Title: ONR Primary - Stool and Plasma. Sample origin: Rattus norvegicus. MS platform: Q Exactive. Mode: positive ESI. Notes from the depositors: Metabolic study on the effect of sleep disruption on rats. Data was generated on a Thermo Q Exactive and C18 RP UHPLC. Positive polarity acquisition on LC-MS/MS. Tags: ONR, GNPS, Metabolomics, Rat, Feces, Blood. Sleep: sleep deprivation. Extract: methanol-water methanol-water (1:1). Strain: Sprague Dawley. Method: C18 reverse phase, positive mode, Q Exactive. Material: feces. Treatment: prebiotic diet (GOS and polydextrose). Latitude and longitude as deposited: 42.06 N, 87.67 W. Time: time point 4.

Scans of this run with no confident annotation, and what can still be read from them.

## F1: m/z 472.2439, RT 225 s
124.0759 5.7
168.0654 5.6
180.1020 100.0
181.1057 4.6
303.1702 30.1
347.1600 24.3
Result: Candidate ion formulas, none certain: C25H34N3O6+ (score 0.52, explains 90%). If right, neutral C25H33N3O6, [M+H]+. Under C25H34N3O6+: fragments: 347.1600 C18H23N2O5+, 303.1702 C17H23N2O3+, 180.1020 C10H14NO2+, 168.0654 C8H10NO3+, 124.0759 C7H10NO+.

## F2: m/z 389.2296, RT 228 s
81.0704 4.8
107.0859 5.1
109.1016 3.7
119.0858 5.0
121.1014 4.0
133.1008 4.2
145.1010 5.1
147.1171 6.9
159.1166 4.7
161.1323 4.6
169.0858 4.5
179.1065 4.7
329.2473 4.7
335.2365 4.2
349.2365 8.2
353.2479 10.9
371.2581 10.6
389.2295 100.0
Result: Ion formula probably C21H34NaO5+. A better scan would help confirm this. (p = 0.83).
Peak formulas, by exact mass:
- 81.0704 C6H9+
- 107.0859 C8H11+
- 109.1016 C8H13+
- 119.0858 C9H11+
- 121.1014 C9H13+
- 133.1008 C10H13+
- 145.1010 C11H13+
- 147.1171 C11H15+
- 159.1166 C12H15+
- 161.1323 C12H17+
- 169.0858 C9H13O3+
- 179.1065 C11H15O2+
- 389.2295 C21H34NaO5+ (precursor)

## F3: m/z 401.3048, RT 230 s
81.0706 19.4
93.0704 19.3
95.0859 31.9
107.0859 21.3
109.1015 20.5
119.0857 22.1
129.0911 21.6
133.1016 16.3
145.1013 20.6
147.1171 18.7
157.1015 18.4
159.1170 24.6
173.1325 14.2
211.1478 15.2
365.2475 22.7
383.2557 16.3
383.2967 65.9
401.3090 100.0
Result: Low-mass fragments fit 173.1325 C13H17+, 159.1170 C12H15+, 157.1015 C12H13+, 147.1171 C11H15+, 145.1013 C11H13+, 133.1016 C10H13+, 129.0911 C7H13O2+, 119.0857 C9H11+, 109.1015 C8H13+, 107.0859 C8H11+, 95.0859 C7H11+, 93.0704 C7H9+, 81.0706 C6H9+.

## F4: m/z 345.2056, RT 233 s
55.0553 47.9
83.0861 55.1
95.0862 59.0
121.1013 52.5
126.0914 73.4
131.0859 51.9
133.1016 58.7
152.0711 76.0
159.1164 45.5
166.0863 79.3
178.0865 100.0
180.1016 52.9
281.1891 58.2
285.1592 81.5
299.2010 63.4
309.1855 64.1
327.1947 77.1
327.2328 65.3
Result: The ion is C21H29O4+. A better scan would help confirm this. (p = 0.97).
Peak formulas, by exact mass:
- 55.0553 C4H7+
- 83.0861 C6H11+
- 95.0862 C7H11+
- 121.1013 C9H13+
- 131.0859 C10H11+
- 133.1016 C10H13+
- 159.1164 C12H15+
- 299.2010 C20H27O2+
- 309.1855 C21H25O2+

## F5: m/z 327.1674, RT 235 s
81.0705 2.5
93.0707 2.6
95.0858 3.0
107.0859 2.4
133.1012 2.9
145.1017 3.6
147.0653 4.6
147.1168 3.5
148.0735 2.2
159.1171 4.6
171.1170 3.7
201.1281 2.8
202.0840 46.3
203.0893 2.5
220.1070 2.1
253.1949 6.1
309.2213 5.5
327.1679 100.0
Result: Ion formula probably C17H24N2NaO3+. A better scan would help confirm this. (p = 0.79).
Peak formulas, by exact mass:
- 81.0705 C6H9+
- 93.0707 C7H9+
- 95.0858 C7H11+
- 107.0859 C8H11+
- 133.1012 C10H13+
- 145.1017 C11H13+
- 147.1168 C11H15+
- 148.0735 C7H11NNaO+
- 159.1171 C12H15+
- 171.1170 C13H15+
- 201.1281 C14H17O+
- 202.0840 C10H13NNaO2+
- 327.1679 C17H24N2NaO3+ (precursor)

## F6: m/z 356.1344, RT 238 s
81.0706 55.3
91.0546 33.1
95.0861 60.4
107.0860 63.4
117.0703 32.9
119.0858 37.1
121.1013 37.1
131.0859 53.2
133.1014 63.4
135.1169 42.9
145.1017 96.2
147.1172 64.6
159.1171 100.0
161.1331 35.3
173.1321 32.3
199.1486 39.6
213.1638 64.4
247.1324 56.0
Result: Low-mass fragments fit 147.1172 C11H15+, 145.1017 C11H13+, 135.1169 C10H15+, 133.1014 C10H13+, 131.0859 C10H11+, 121.1013 C9H13+, 119.0858 C9H11+, 117.0703 C9H9+, 107.0860 C8H11+, 95.0861 C7H11+, 91.0546 C7H7+, 81.0706 C6H9+. Often a marker: 91.0546 (benzyl or tropylium); isomers are possible. Candidate ion formulas, none certain: C16H21F2N3O2P+ (score 0.60, explains 100%); C16H22NO8+ (score 0.32, explains 85%); C17H26NO3S2+ (score 0.08, explains 91%). If right, neutral C16H20F2N3O2P, [M+H]+.

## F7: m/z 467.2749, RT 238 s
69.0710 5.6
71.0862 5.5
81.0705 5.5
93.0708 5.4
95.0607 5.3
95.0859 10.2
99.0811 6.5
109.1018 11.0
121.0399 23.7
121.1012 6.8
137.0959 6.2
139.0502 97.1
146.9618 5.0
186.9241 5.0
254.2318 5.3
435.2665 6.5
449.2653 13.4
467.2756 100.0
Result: Ion formula probably C24H39N2O7+. A better scan would help confirm this. (p = 0.75).
Peak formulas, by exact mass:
- 69.0710 C5H9+
- 71.0862 C5H11+
- 81.0705 C6H9+
- 93.0708 C7H9+
- 95.0607 C5H7N2+
- 95.0859 C7H11+
- 99.0811 C6H11O+
- 109.1018 C8H13+
- 121.0399 C6H5N2O+
- 121.1012 C9H13+
- 137.0959 C9H13O+
- 139.0502 C6H7N2O2+
- 449.2653 C24H37N2O6+
- 467.2756 C24H39N2O7+ (precursor)

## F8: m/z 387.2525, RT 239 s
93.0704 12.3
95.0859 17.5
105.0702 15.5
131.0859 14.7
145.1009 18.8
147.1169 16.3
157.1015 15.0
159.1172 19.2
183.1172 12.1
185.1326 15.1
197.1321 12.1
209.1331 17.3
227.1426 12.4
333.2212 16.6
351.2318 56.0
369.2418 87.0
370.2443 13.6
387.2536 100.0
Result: The ion is C24H35O4+. (p = 0.99).
Peak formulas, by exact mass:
- 93.0704 C7H9+
- 95.0859 C7H11+
- 105.0702 C8H9+
- 131.0859 C10H11+
- 145.1009 C11H13+
- 147.1169 C11H15+
- 157.1015 C12H13+
- 159.1172 C12H15+
- 183.1172 C14H15+
- 185.1326 C14H17+
- 197.1321 C15H17+
- 209.1331 C16H17+
- 227.1426 C16H19O+
- 333.2212 C24H29O+
- 351.2318 C24H31O2+
- 387.2536 C24H35O4+ (precursor)
Chance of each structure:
- 1,7-Dioxo-5beta-chol-2-en-24-oic acid, CC(CCC(=O)O)C1CCC2C3C(=O)CC4CC=CC(=O)C4(C)C3CCC12C as [M+H]+ 0.06
- CC(CCC(=O)O)C1CCC2C3C(=O)C(O)C4CC(=O)CCC4(C)C3CCC12C as [M+H-H2O]+ 0.06
- 3,12-Dioxo-5beta-chol-6-en-24-oic Acid, CC(CCC(=O)O)C1CCC2C3C=CC4CC(=O)CCC4(C)C3CC(=O)C12C as [M+H]+ 0.05
- 3alpha-Hydroxy-1,7-dioxo-5beta-cholan-24-oic Acid, CC(CCC(=O)O)C1CCC2C3C(=O)CC4CC(O)CC(=O)C4(C)C3CCC12C as [M+H-H2O]+ 0.03
- CC(CCC(=O)O)C1CCC2C3C(=O)C(O)C4CC(O)CCC4(C)C3CC(O)C12C as [M+H-2H2O]+ 0.03
- not listed 0.77

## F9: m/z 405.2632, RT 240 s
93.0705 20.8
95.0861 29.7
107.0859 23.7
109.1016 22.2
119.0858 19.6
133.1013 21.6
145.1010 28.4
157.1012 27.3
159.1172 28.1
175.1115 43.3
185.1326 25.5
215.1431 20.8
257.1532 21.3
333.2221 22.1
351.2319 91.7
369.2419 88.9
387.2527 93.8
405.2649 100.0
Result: C24H37O5+; most likely C24H36O5 as [M+H]+. No structure assigned. Likely class: Steroids and steroid derivatives. (p = 0.82).
Peak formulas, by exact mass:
- 93.0705 C7H9+
- 95.0861 C7H11+
- 107.0859 C8H11+
- 109.1016 C8H13+
- 119.0858 C9H11+
- 133.1013 C10H13+
- 145.1010 C11H13+
- 157.1012 C12H13+
- 159.1172 C12H15+
- 175.1115 C12H15O+
- 185.1326 C14H17+
- 215.1431 C15H19O+
- 333.2221 C24H29O+
- 351.2319 C24H31O2+
- 387.2527 C24H35O4+
- 405.2649 C24H37O5+ (precursor)
Chance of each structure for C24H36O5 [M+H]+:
- 12alpha-hydroxy-3,7-diketocholanic acid, CC(CCC(=O)O)C1CCC2C3C(=O)CC4CC(=O)CCC4(C)C3CC(O)C12C 0.15
- 3alpha,12alpha-Dihydroxy-6-oxo-5beta-chol-7-en-24-oic Acid, CC(CCC(=O)O)C1CCC2C3=CC(=O)C4CC(O)CCC4(C)C3CC(O)C21C 0.09
- 6,7-diketolithocholic acid, CC(CCC(=O)O)C1CCC2C3C(=O)C(=O)C4CC(O)CCC4(C)C3CCC12C 0.04
- 3alpha-Hydroxy-1,7-dioxo-5beta-cholan-24-oic Acid, CC(CCC(=O)O)C1CCC2C3C(=O)CC4CC(O)CC(=O)C4(C)C3CCC12C 0.04
- 2beta,3beta-Dihydroxy-6-oxo-5alpha-chol-7-en-24-oic acid, CC(CCC(=O)O)C1CCC2C3=CC(=O)C4CC(O)C(O)CC4(C)C3CCC21C 0.03
- not listed 0.65

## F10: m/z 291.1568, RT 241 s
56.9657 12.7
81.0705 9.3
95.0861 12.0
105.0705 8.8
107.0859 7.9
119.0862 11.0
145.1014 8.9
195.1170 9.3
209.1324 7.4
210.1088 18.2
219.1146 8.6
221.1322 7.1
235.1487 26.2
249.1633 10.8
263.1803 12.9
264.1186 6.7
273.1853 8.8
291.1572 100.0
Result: Ion formula probably C15H24NaO4+. A better scan would help confirm this.

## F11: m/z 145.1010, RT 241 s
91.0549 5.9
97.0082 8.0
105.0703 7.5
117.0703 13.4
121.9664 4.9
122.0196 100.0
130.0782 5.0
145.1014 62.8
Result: The ion is C11H13+. Some main peaks are unassigned, so the spectrum may be mixed.

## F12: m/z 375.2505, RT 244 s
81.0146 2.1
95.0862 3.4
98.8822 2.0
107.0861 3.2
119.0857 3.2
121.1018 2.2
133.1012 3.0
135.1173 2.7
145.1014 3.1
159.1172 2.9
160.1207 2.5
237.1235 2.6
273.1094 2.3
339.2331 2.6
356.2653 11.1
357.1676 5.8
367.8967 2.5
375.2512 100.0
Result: Low-mass fragments fit 159.1172 C12H15+, 145.1014 C11H13+, 135.1173 C10H15+, 133.1012 C10H13+, 121.1018 C9H13+, 119.0857 C9H11+, 107.0861 C8H11+, 95.0862 C7H11+.

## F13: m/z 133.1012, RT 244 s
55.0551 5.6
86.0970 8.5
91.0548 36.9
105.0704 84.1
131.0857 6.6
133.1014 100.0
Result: Precursor loses C2H4 to 105.0704, C3H6 to 91.0548. Low-mass fragments fit 131.0857 C10H11+, 105.0704 C8H9+, 91.0548 C7H7+. Often a marker: 91.0548 (benzyl or tropylium); isomers are possible.

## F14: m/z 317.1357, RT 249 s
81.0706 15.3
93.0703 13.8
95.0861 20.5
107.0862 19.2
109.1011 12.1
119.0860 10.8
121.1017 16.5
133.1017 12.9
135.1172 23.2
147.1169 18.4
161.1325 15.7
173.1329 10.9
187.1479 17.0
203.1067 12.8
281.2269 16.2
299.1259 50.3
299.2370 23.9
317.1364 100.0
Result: C16H22NaO5+; most likely C16H22O5 as [M+Na]+. No structure assigned. A better scan would help confirm this. (p = 0.71).
Peak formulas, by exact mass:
- 81.0706 C6H9+
- 93.0703 C7H9+
- 95.0861 C7H11+
- 107.0862 C8H11+
- 109.1011 C8H13+
- 119.0860 C9H11+
- 121.1017 C9H13+
- 133.1017 C10H13+
- 135.1172 C10H15+
- 147.1169 C11H15+
- 161.1325 C12H17+
- 173.1329 C13H17+
- 187.1479 C14H19+
- 203.1067 C13H15O2+
- 299.1259 C16H20NaO4+
- 317.1364 C16H22NaO5+ (precursor)

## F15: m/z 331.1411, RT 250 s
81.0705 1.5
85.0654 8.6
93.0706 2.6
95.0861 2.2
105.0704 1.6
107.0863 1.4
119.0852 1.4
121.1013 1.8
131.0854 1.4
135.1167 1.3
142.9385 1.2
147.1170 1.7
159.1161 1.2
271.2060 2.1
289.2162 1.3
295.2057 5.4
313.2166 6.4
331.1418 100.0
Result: Low-mass fragments fit 147.1170 C11H15+, 135.1167 C10H15+, 131.0854 C10H11+, 121.1013 C9H13+, 107.0863 C8H11+, 105.0704 C8H9+, 95.0861 C7H11+, 93.0706 C7H9+, 85.0654 C5H9O+, 81.0705 C6H9+.

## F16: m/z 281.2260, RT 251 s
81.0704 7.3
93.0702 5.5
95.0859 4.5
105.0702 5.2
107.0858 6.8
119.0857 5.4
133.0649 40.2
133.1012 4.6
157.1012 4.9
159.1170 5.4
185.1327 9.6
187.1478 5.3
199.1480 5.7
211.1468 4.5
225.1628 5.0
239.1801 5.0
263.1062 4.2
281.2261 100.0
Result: The ion is C21H29+. A better scan would help confirm this. (p = 0.97).
Peak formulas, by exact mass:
- 81.0704 C6H9+
- 93.0702 C7H9+
- 95.0859 C7H11+
- 105.0702 C8H9+
- 107.0858 C8H11+
- 119.0857 C9H11+
- 133.1012 C10H13+
- 157.1012 C12H13+
- 159.1170 C12H15+
- 185.1327 C14H17+
- 187.1478 C14H19+
- 199.1480 C15H19+
- 239.1801 C18H23+
- 281.2261 C21H29+ (precursor)

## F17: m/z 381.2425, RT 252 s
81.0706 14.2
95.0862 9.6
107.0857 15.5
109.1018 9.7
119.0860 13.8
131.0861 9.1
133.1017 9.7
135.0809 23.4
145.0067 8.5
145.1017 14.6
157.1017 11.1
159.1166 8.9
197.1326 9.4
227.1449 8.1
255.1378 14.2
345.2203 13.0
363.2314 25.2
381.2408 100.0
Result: Low-mass fragments fit 157.1017 C12H13+, 145.1017 C11H13+, 135.0809 C9H11O+, 133.1017 C10H13+, 131.0861 C10H11+, 119.0860 C9H11+, 109.1018 C8H13+, 107.0857 C8H11+, 95.0862 C7H11+, 81.0706 C6H9+.

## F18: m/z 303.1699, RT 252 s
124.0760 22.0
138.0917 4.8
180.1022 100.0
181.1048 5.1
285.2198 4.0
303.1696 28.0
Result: Ion formula probably C17H23N2O3+. (p = 0.53).
Peak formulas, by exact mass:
- 124.0760 C7H10NO+
- 138.0917 C8H12NO+
- 180.1022 C10H14NO2+
- 303.1696 C17H23N2O3+ (precursor)

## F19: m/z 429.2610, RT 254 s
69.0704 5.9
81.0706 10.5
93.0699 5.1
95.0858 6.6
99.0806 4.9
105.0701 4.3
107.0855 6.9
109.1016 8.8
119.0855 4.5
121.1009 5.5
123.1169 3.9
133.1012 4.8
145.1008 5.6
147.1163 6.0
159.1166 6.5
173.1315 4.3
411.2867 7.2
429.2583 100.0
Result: Low-mass fragments fit 133.1012 C10H13+, 123.1169 C9H15+, 121.1009 C9H13+, 119.0855 C9H11+, 109.1016 C8H13+, 107.0855 C8H11+, 105.0701 C8H9+, 99.0806 C6H11O+, 95.0858 C7H11+, 93.0699 C7H9+, 81.0706 C6H9+, 69.0704 C5H9+.

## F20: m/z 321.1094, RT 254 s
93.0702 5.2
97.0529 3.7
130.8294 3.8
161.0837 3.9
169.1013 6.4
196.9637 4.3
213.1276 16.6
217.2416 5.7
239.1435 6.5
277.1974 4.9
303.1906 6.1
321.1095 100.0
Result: Ion formula probably C18H18NaO4+. A better scan would help confirm this.

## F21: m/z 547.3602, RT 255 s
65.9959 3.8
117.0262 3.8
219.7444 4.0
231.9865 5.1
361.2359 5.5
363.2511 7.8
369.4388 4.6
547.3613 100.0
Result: Ion formula probably C30H52NaO7+.

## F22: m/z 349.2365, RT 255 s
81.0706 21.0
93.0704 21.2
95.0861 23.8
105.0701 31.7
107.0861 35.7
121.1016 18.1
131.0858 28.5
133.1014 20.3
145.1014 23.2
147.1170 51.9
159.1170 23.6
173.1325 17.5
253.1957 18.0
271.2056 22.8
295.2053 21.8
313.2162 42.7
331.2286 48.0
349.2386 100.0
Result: Tentatively Alfadolone, CC12CC(=O)C3C(CCC4CC(O)CCC43C)C1CCC2C(=O)CO or a related isomer (C21H32O4, [M+H]+). (p = 0.67).
Peak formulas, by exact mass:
- 81.0706 C6H9+
- 93.0704 C7H9+
- 95.0861 C7H11+
- 105.0701 C8H9+
- 107.0861 C8H11+
- 121.1016 C9H13+
- 131.0858 C10H11+
- 133.1014 C10H13+
- 145.1014 C11H13+
- 147.1170 C11H15+
- 159.1170 C12H15+
- 173.1325 C13H17+
- 253.1957 C19H25+
- 271.2056 C19H27O+
- 295.2053 C21H27O+
- 313.2162 C21H29O2+
- 331.2286 C21H31O3+
- 349.2386 C21H33O4+ (precursor)
Chance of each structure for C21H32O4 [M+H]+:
- Alfadolone, CC12CC(=O)C3C(CCC4CC(O)CCC43C)C1CCC2C(=O)CO 0.23
- CC(=O)C1(O)CCC2C3CCC4CC(O)CCC4(C)C3C(=O)CC21C 0.20
- CC(=O)C1CCC2C3CCC4CC(O)C(O)CC4(C)C3C(=O)CC12C 0.07
- not listed 0.50

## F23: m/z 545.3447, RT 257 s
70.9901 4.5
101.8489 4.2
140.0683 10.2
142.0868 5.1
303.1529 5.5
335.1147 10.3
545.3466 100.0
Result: The ion is C30H50NaO7+. A better scan would help confirm this.

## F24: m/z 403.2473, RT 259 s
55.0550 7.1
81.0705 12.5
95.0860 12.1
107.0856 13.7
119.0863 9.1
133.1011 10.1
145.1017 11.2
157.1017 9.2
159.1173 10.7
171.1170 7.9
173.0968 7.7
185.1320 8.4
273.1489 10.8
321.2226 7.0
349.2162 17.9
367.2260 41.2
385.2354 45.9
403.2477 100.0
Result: C24H35O5+; most likely C24H34O5 as [M+H]+. No structure assigned. (p = 0.74).
Peak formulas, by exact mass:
- 55.0550 C4H7+
- 81.0705 C6H9+
- 95.0860 C7H11+
- 107.0856 C8H11+
- 119.0863 C9H11+
- 133.1011 C10H13+
- 145.1017 C11H13+
- 157.1017 C12H13+
- 159.1173 C12H15+
- 171.1170 C13H15+
- 173.0968 C12H13O+
- 185.1320 C14H17+
- 273.1489 C17H21O3+
- 321.2226 C23H29O+
- 349.2162 C24H29O2+
- 403.2477 C24H35O5+ (precursor)

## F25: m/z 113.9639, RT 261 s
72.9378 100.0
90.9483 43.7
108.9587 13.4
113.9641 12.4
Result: Likely iron adduct ion: FeC2H4NO+. (p = 0.97)
